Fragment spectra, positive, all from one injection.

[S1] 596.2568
81.0701 74 C6H9+
95.0856 69 C7H11+
105.0701 63 C8H9+
107.0857 91 C8H11+
126.0224 999 C2H8NO3S+
133.1017 77 C10H13+
145.1016 79 C11H13+
147.1172 67 C11H15+
157.1014 76 C12H13+
159.1170 145 C12H15+
183.1174 60 C14H15+
185.1331 89 C14H17+
199.1489 184 C15H19+
208.0644 262 C7H14NO4S+
209.1330 308 C16H17+
211.1487 74 C16H19+
213.1643 146 C16H21+
225.1640 69 C17H21+
227.1433 277 C16H19O+
227.1796 122 C17H23+
241.1953 87 C18H25+
319.2425 340 C24H31+
320.2458 96
337.2531 713 C24H33O+
338.2564 203
462.2680 988
463.2712 323
480.2797 84 C22H42NO10+
[M+H]+ of C26H45NO10S2; a weak lead is 3-Sulfocholyltaurine, CC(CCC(=O)NCCS(=O)(=O)O)C1CCC2C3C(O)CC4CC(OS(=O)(=O)O)CCC4(C)C3CC(O)C12C or something close to it. Estimated probability 0.52. Elutes at 172 s.
Chance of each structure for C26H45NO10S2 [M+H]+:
3-Sulfocholyltaurine, CC(CCC(=O)NCCS(=O)(=O)O)C1CCC2C3C(O)CC4CC(OS(=O)(=O)O)CCC4(C)C3CC(O)C12C 0.40
CC(CCC(=O)NCCS(=O)(=O)O)C1CCC2C3C(OS(=O)(=O)O)CC4CC(O)CCC4(C)C3CC(O)C12C 0.13
CC(CCC(=O)NCCS(=O)(=O)O)C1CCC2C3C(OS(=O)(=O)O)C(O)C4CC(O)CCC4(C)C3CCC12C 0.06
something else 0.41

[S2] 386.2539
72.0812 241
81.0701 238 C6H9+
86.0966 481
93.0700 266 C7H9+
95.0857 297 C7H11+
105.0701 311 C8H9+
107.0494 403 C7H7O+
107.0858 265 C8H11+
109.1015 367 C8H13+
121.1017 255 C9H13+
126.0226 241
131.0861 303 C10H11+
133.1017 308 C10H13+
145.1017 229 C11H13+
147.0809 909 C10H11O+
157.1015 257 C12H13+
159.0806 231 C11H11O+
159.1172 250 C12H15+
161.0963 222 C11H13O+
165.0914 263 C10H13O2+
180.1026 243 C10H14NO2+
229.1591 468
251.1797 272 C19H23+
261.1353 476
269.1903 423 C19H25O+
275.1646 999 C17H23O3+
315.1959 515 C20H27O3+ (H9NO3 lost)
333.2065 484 C20H29O4+ (2 H2O + NH3 lost)
Ion formula probably C20H36NO6+. Estimated probability 0.81. Elutes at 174 s.

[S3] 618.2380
70.0655 36
86.0966 31
148.0043 999
148.0761 44 C9H10NO+
150.0000 26
166.0865 61 C9H12NO2+
194.0819 26
255.1131 225
283.1081 31
301.1186 189
301.1548 32
319.1653 26
319.2424 27
337.2530 51 C24H33O+
338.2564 27
359.2348 38
377.2455 29
395.2561 283
396.2595 70
413.2674 25
464.2690 39
484.2496 132
485.2527 40
502.2602 158
503.2634 55
520.2724 160 C26H43NNaO6S+ (H2O4S lost)
521.2761 56
538.2826 47 C26H45NNaO7S+ (SO3 lost)
[M+Na]+ of C26H45NO10S2; a weak lead is 3-Sulfocholyltaurine, CC(CCC(=O)NCCS(=O)(=O)O)C1CCC2C3C(O)CC4CC(OS(=O)(=O)O)CCC4(C)C3CC(O)C12C or something close to it. Class: Steroids and steroid derivatives. Estimated probability 0.51. Elutes at 175 s.
Chance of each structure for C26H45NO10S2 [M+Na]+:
3-Sulfocholyltaurine, CC(CCC(=O)NCCS(=O)(=O)O)C1CCC2C3C(O)CC4CC(OS(=O)(=O)O)CCC4(C)C3CC(O)C12C 0.13
CC(CCC(=O)NCCS(=O)(=O)O)C1CCC2C3C(OS(=O)(=O)O)CC4CC(O)CCC4(C)C3CC(O)C12C 0.09
CC(CCC(=O)NCCS(=O)(=O)O)C1CCC2C3C(OS(=O)(=O)O)C(O)C4CC(O)CCC4(C)C3CCC12C 0.07
something else 0.71

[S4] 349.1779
81.0702 32
95.0857 37
107.0858 30
109.1015 32
121.0652 38
133.1017 29
138.0920 36
145.1017 31
147.1174 32
148.0762 193 C9H10NO+
164.0709 313 C9H10NO2+
166.0866 381 C9H12NO2+
178.0868 58 C10H12NO2+
194.0821 78 C10H12NO3+
206.0819 44 C11H12NO3+
224.0921 999 C11H14NO4+
225.0956 128
225.1640 30
231.1496 41 C14H19N2O+
243.1747 41 C17H23O+
273.1602 102 C16H21N2O2+ (C2H4O3 lost)
285.1853 57
291.1707 53 C16H23N2O3+ (C2H2O2 lost)
301.1552 41 C17H21N2O3+ (CH4O2 lost)
303.1958 73
319.1652 37
331.1909 130
332.1940 38
Ion formula probably C18H25N2O5+. Estimated probability 0.65. Elutes at 176 s.

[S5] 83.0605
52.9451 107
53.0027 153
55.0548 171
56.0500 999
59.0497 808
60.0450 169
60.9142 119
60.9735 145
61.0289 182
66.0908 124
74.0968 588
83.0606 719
Tentatively Fomepizole, Cc1cn[nH]c1 (C4H6N2, [M+H]+). Some main peaks are unassigned, so the spectrum may be mixed. Elutes at 176 s.

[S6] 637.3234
124.0762 20
148.0762 721 C9H10NO+
149.0790 59
166.0866 999 C9H12NO2+
167.0899 107
194.0820 371 C10H12NO3+
195.0853 41
231.1497 37
259.1445 29
273.1601 422 C16H21N2O2+
274.1637 65
283.1446 20
291.1707 106 C16H23N2O3+
301.1551 507 C17H21N2O3+
302.1584 97
319.1656 700 C17H23N2O4+
320.1690 130
337.2528 23
462.2682 40
Ion formula probably C34H45N4O8+. Estimated probability 0.51. Elutes at 177 s.

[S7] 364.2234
81.0701 25
95.0856 28
107.0857 25
109.1015 25
124.0760 48 C7H10NO+
126.0224 34
126.0918 41 C7H12NO+
148.0761 784 C9H10NO+
149.0789 62
166.0866 999 C9H12NO2+
167.0900 121
189.0918 24
194.0820 435 C10H12NO3+
195.0853 44
225.1638 23
231.1496 38
273.1600 395 C16H21N2O2+ (C3H9NO2 lost)
274.1636 77
283.1691 35
291.1707 81 C16H23N2O3+ (C3H7NO lost)
301.1550 446 C17H21N2O3+ (C2H9NO lost)
301.1791 26
302.1587 94
319.1656 399 C17H23N2O4+ (C2H7N lost)
320.1689 72
329.1750 24
329.2103 27
347.1851 30
Ion formula probably C19H30N3O4+. A better scan would help confirm this. Estimated probability 0.84. Elutes at 177 s.

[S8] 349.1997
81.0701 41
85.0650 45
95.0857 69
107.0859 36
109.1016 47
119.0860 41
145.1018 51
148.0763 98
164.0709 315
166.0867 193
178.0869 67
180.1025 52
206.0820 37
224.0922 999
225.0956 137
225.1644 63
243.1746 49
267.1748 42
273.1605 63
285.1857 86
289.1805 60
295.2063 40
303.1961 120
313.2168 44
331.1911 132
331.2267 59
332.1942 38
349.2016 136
Ion formula probably C20H29O5+. A better scan would help confirm this. Some main peaks are unassigned, so the spectrum may be mixed. Elutes at 178 s.

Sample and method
Source: Mus musculus
Mass spectrometer: Q-Exactive
Preparation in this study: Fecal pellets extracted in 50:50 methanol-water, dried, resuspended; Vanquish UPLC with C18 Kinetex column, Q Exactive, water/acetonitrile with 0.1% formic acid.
Material: feces
Study: assorted dataset
